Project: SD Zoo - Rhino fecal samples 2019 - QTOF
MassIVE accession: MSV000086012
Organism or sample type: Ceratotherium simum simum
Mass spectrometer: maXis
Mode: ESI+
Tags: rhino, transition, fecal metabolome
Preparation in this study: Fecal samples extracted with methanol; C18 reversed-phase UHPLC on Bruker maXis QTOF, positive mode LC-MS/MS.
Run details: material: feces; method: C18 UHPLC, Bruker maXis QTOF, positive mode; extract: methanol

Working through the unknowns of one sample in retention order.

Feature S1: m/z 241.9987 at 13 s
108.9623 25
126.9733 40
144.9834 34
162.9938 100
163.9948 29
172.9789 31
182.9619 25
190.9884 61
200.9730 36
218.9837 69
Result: Reads as inorganic or metal-containing ion. Estimated probability 0.80.

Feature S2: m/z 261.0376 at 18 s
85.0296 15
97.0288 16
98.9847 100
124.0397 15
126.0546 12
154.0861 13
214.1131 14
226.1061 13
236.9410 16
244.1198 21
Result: Best ion formula, uncertain: C6H14O9P+.

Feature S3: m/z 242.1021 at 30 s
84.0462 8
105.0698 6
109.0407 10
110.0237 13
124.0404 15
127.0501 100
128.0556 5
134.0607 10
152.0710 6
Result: Fragments with one fitting formula: 124.0404 C6H6NO2+, 110.0237 C5H4NO2+, 105.0698 C8H9+. No formula scored well. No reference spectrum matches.

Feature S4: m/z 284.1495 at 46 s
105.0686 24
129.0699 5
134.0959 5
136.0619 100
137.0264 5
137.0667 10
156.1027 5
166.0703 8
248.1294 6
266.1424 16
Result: Composition C14H22NO5+; not identified further. A better scan would help confirm this.

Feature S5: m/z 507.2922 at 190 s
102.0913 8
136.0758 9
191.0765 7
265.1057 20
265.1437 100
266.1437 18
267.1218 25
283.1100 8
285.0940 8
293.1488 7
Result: No formula scored well. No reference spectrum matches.

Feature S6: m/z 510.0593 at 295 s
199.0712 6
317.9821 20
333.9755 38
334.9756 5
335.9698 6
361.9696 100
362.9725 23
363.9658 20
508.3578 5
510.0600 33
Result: Reads as inorganic or metal-containing ion. Estimated probability 0.80.
